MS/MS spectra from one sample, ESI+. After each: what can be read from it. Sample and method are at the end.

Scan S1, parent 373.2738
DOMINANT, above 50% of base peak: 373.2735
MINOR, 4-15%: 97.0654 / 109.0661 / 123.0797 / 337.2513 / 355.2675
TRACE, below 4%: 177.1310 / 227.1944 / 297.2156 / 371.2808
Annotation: Composition C24H37O3+; not identified further. Retention 6.0 min.

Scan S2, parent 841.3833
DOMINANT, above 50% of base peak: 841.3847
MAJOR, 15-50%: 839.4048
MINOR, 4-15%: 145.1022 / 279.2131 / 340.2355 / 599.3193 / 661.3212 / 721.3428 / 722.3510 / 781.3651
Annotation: Ion formula probably C39H62NaO18+. This ion alone may not settle the call. Retention 6.0 min.

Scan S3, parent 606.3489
DOMINANT, above 50% of base peak: 229.1953 [C17H25+] / 529.3011 [C27H45O10+]
MAJOR, 15-50%: 159.1209 / 173.1318 [C13H17+] / 289.2139 [C19H29O2+] / 469.2802 [C25H41O8+] / 489.2860 [C28H41O7+] / 530.3036 / 551.2847 / 603.4064
Annotation: Ion formula probably C29H52NO12+. A better scan would help confirm this. Confidence 0.77. Retention 6.0 min.

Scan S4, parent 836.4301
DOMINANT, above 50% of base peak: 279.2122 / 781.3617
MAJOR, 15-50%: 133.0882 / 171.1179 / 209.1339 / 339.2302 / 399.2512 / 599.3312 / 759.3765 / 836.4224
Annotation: Ion formula probably C39H66NO18+. A better scan would help confirm this. Retention 6.0 min.

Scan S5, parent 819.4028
DOMINANT, above 50% of base peak: 279.2118 [C21H27+] / 459.2726 [C27H39O6+]
MAJOR, 15-50%: 171.1134 / 185.1315 [C14H17+] / 280.2144 / 339.2298 [C23H31O2+] / 399.2496 / 519.3045 / 759.3755 [C37H59O16+] / 760.3881 [C37H60O16+•]
Annotation: Ion formula probably C39H63O18+. A better scan would help confirm this. Confidence 0.76. Retention 6.0 min.

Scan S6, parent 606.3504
DOMINANT, above 50% of base peak: 229.1936 [C17H25+] / 489.2797 / 529.3041 / 530.2998
MAJOR, 15-50%: 89.0598 [C4H9O2+] / 133.0883 / 145.1019 [C11H13+] / 173.1347 / 549.2996 / 551.2801
Annotation: Ion formula probably C29H52NO12+. A better scan would help confirm this. Confidence 0.76. Retention 6.0 min.

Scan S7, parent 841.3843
DOMINANT, above 50% of base peak: 841.3826 [C39H62NaO18+ (precursor)]
MAJOR, 15-50%: 839.4028
MINOR, 4-15%: 119.0864 / 279.2096 [C21H27+] / 339.2351 [C16H35O7+] / 721.3373 / 779.3847 [C38H60NaO15+] / 781.3640 / 782.3596 / 839.4775
Annotation: Ion formula probably C39H62NaO18+. This ion alone may not settle the call. Confidence 0.78. Retention 6.0 min.

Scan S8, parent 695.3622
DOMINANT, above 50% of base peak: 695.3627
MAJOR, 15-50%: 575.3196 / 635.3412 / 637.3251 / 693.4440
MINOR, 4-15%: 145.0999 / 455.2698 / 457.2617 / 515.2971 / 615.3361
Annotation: Composition C36H55O13+; not identified further. A better scan would help confirm this. Retention 6.0 min.

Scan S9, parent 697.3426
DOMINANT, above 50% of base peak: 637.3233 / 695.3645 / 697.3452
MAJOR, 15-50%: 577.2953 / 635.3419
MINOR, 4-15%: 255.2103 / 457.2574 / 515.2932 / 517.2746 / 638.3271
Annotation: Precursor loses C2H4O2 to 637.3233. No formula scored well. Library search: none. Retention 6.0 min.

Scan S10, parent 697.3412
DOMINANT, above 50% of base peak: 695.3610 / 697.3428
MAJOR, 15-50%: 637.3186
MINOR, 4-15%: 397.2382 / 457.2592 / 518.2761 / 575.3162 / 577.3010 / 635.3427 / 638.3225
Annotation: Ion formula probably C33H54NaO14+. A better scan would help confirm this. Retention 6.0 min.

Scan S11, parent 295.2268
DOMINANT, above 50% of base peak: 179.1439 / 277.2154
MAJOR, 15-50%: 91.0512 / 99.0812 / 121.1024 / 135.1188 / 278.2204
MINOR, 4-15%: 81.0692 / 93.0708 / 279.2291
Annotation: Composition C18H31O3+; not identified further. A better scan would help confirm this. Retention 6.0 min.

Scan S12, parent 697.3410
DOMINANT, above 50% of base peak: 697.3419 [C33H54NaO14+ (precursor)]
MAJOR, 15-50%: 637.3213 / 695.3625
MINOR, 4-15%: 133.0868 / 397.2365 [C23H34NaO4+] / 457.2637 [C20H41O11+] / 517.2779 [C27H42NaO8+] / 577.3014 [C31H45O10+] / 638.3196
TRACE, below 4%: 255.2114 [C19H27+]
Annotation: Ion formula probably C33H54NaO14+. A better scan would help confirm this. Confidence 0.76. Retention 6.1 min.

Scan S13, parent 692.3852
DOMINANT, above 50% of base peak: 173.1318 [C13H17+] / 255.2102 [C19H27+] / 457.2563 / 615.3401 [C31H51O12+]
MAJOR, 15-50%: 159.1199 / 577.2971 [C31H45O10+] / 616.3430 [C31H52O12+•] / 637.3154 / 689.4408 / 692.3943
Annotation: Ion formula probably C33H58NO14+. A better scan would help confirm this. Confidence 0.79. Retention 6.1 min.

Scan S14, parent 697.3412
DOMINANT, above 50% of base peak: 697.3424 [C33H54NaO14+ (precursor)]
MAJOR, 15-50%: 637.3203 / 695.3613
MINOR, 4-15%: 577.2967 / 638.3186
TRACE, below 4%: 255.2113 [C19H27+] / 457.2581 / 517.2772 [C27H42NaO8+] / 575.3262 [C25H51O14+] / 635.3398 [C32H52NaO11+]
Annotation: Ion formula probably C33H54NaO14+. A better scan would help confirm this. Confidence 0.76. Retention 6.1 min.

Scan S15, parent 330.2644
DOMINANT, above 50% of base peak: 76.0389 [C2H6NO2+] / 312.2532 [C18H34NO3+]
MAJOR, 15-50%: 121.1007 [C9H13+] / 237.2241 / 313.2542 / 330.2603 [C18H36NO4+ (precursor)]
MINOR, 4-15%: 93.0731 / 109.1047 / 111.0816 / 294.2376
Annotation: [M+H]+ of C18H35NO4; a weak lead is 3-hydroxyhexadecanoyl glycine, CCCCCCCCCCCCCC(O)CC(=O)NCC(=O)O or something close to it. A better scan would help confirm this. Confidence 0.54. Retention 6.1 min.
Chance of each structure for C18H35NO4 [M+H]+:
3-hydroxyhexadecanoyl glycine, CCCCCCCCCCCCCC(O)CC(=O)NCC(=O)O, p=0.29
none of these, p=0.71

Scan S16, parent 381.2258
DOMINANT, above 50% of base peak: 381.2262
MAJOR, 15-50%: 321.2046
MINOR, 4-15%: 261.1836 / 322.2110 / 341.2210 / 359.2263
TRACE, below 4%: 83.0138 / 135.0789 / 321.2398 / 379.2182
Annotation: Ion formula probably C19H34NaO6+. A better scan would help confirm this. Confidence 0.80. Retention 6.1 min.

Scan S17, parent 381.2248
DOMINANT, above 50% of base peak: 381.2258 [C19H34NaO6+ (precursor)]
MAJOR, 15-50%: 321.2041 [C17H30NaO4+]
MINOR, 4-15%: 81.0696 [C6H9+] / 171.0098 / 261.1822 [C15H26NaO2+] / 375.1763 / 379.2370
TRACE, below 4%: 95.0831 / 153.1315 / 379.1814
Annotation: Ion formula probably C19H34NaO6+. Confidence 0.82. Retention 6.1 min.

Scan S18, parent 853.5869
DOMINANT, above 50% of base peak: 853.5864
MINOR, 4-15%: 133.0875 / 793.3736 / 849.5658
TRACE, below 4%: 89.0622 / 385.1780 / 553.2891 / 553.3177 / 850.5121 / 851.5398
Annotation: Ion formula probably C42H86NaO15+. This ion alone may not settle the call. Retention 6.1 min.

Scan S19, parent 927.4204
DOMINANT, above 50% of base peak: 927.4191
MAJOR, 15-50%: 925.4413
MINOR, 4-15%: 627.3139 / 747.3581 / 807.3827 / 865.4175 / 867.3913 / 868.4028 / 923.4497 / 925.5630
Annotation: Ion formula probably C43H68NaO20+. A better scan would help confirm this. Retention 6.1 min.

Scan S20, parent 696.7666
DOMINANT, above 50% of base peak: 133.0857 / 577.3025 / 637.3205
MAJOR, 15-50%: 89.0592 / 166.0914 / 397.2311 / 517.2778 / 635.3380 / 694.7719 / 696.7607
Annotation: Fragments with one fitting formula: 89.0592 C4H9O2+. No formula scored well. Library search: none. Retention 6.1 min.

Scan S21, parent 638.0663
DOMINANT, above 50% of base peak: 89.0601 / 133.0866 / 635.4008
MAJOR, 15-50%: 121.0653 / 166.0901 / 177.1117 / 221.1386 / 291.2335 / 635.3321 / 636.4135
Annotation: Fragments with one fitting formula: 121.0653 C8H9O+, 89.0601 C4H9O2+. No formula scored well. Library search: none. Retention 6.1 min.

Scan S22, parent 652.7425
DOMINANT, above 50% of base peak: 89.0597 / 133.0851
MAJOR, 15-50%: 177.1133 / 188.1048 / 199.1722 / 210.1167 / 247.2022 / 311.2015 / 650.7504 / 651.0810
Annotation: Fragments with one fitting formula: 89.0597 C4H9O2+. No formula scored well. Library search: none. Retention 6.1 min.

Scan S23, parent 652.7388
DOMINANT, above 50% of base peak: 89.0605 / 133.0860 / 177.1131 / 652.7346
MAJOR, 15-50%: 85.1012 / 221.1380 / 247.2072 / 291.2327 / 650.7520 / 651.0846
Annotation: Fragments with one fitting formula: 89.0605 C4H9O2+, 85.1012 C6H13+. No formula scored well. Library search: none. Retention 6.1 min.

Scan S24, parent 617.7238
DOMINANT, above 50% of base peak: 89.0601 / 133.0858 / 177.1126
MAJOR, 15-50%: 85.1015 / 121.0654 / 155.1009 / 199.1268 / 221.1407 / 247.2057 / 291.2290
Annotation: Fragments with one fitting formula: 121.0654 C8H9O+, 89.0601 C4H9O2+, 85.1015 C6H13+. No formula scored well. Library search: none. Retention 6.1 min.

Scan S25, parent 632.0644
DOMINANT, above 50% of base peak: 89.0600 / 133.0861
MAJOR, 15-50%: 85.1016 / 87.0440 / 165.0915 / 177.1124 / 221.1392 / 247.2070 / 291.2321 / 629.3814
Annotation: Fragments with one fitting formula: 165.0915 C10H13O2+, 89.0600 C4H9O2+, 87.0440 C4H7O2+, 85.1016 C6H13+. No formula scored well. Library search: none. Retention 6.1 min.

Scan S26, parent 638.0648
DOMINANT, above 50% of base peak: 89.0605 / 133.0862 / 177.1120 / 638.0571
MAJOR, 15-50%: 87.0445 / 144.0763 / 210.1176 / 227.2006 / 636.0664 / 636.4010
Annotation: Fragments with one fitting formula: 87.0445 C4H7O2+. No formula scored well. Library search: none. Retention 6.1 min.

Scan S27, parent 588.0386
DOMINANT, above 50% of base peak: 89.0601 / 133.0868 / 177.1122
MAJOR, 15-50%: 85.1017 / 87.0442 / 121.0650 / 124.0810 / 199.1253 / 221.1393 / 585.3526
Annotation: Fragments with one fitting formula: 121.0650 C8H9O+, 89.0601 C4H9O2+, 87.0442 C4H7O2+, 85.1017 C6H13+. No formula scored well. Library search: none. Retention 6.2 min.

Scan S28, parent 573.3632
DOMINANT, above 50% of base peak: 89.0599 [C4H9O2+] / 133.0859 / 177.1130
MAJOR, 15-50%: 102.0679 / 121.0655 [C8H9O+] / 124.0809 / 155.0999 / 221.1391 [C10H21O5+] / 227.2011 [C14H27O2+] / 291.2314 [C19H31O2+]
Annotation: Likely formula C30H52O10 ([M+H]+, ion C30H53O10+). Confidence 0.85. Retention 6.2 min.

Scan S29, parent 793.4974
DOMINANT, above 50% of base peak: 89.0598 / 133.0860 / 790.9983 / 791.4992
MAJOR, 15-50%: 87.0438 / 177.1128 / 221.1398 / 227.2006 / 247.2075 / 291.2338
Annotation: Fragments with one fitting formula: 89.0598 C4H9O2+, 87.0438 C4H7O2+. No formula scored well. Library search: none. Retention 6.2 min.

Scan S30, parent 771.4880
DOMINANT, above 50% of base peak: 227.2014 [C14H27O2+]
MAJOR, 15-50%: 89.0599 [C4H9O2+] / 133.0867 / 768.9859 / 769.4857
MINOR, 4-15%: 177.1129 / 221.1388 [C10H21O5+] / 228.2045 / 247.2059 [C17H27O+] / 291.2306
Annotation: Ion formula probably C39H72NaO13+. A better scan would help confirm this. Confidence 0.72. Retention 6.2 min.
Chance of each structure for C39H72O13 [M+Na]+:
CCCCCCCCCc1ccc(OCCOCCOCCOCCOCCOCCOCCOCCOCCOCCOCCOCCO)cc1, p=0.30
CCCCCCC(C)(C)c1ccc(OCCOCCOCCOCCOCCOCCOCCOCCOCCOCCOCCOCCO)cc1, p=0.05
none of these, p=0.65

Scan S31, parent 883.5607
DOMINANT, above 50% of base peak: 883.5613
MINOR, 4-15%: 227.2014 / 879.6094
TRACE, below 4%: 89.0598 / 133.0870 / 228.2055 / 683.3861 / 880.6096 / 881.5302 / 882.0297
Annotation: [M+Na]+ of C42H84O17; a weak lead is CCCCCCCCCCCC(=O)OCCOCCOCCOCCOCCOCCOCCOCCOCCOCCOCCOCCOCCOCCOCCO or something close to it. Retention 6.2 min.

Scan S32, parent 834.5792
DOMINANT, above 50% of base peak: 227.2010 [C14H27O2+]
MAJOR, 15-50%: 834.5782 [C40H84NO16+ (precursor)]
MINOR, 4-15%: 89.0602 [C4H9O2+] / 133.0862 / 177.1126 / 228.2047
TRACE, below 4%: 639.3553 / 817.5523
Annotation: Likely CCCCCCCCCCCC(=O)OCCOCCOCCOCCOCCOCCOCCOCCOCCOCCOCCOCCOCCOCCO or a close isomer (C40H80O16, [M+NH4]+). Class: Fatty Acyls. Confidence 0.76. Retention 6.2 min.
Chance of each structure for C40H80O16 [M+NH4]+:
CCCCCCCCCCCC(=O)OCCOCCOCCOCCOCCOCCOCCOCCOCCOCCOCCOCCOCCOCCO, p=0.76
none of these, p=0.24

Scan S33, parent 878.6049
DOMINANT, above 50% of base peak: 227.2014 [C14H27O2+]
MAJOR, 15-50%: 878.6071 [C42H88NO17+ (precursor)]
MINOR, 4-15%: 89.0602 [C4H9O2+] / 133.0858 / 228.2042
TRACE, below 4%: 177.1113 / 683.3883 / 861.5804
Annotation: Likely CCCCCCCCCCCC(=O)OCCOCCOCCOCCOCCOCCOCCOCCOCCOCCOCCOCCOCCOCCOCCO or a close isomer (C42H84O17, [M+NH4]+). Class: Fatty Acyls. Confidence 0.76. Retention 6.2 min.
Chance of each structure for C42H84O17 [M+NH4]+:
CCCCCCCCCCCC(=O)OCCOCCOCCOCCOCCOCCOCCOCCOCCOCCOCCOCCOCCOCCOCCO, p=0.76
none of these, p=0.24

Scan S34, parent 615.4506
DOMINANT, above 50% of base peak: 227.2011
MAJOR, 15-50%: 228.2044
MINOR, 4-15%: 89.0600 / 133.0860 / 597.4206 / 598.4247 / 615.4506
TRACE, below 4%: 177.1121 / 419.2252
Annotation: Fragments with one fitting formula: 89.0600 C4H9O2+. No formula scored well. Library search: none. Retention 6.2 min.

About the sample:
Species: Homo sapiens
MS platform: maXis impact HD
Extract: 90% ethanol-water
Method: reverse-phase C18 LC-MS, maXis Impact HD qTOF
Material: stool (fecal swab)
Dataset: American Gut Phase 1 - Metabolomics
Keywords: human, stool, fecal, metabolome
MassIVE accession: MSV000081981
